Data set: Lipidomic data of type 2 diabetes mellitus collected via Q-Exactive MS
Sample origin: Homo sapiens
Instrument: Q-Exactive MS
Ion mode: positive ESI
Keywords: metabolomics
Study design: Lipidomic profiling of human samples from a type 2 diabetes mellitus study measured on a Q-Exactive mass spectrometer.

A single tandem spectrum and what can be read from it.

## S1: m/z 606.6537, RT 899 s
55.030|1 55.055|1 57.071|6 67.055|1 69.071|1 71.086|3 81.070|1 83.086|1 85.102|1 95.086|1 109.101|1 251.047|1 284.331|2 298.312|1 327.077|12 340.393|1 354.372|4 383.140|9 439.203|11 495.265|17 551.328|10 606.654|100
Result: Low-mass fragments fit 95.086 C7H11+, 85.102 C6H13+, 81.070 C6H9+, 71.086 C5H11+. No confident formula. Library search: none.
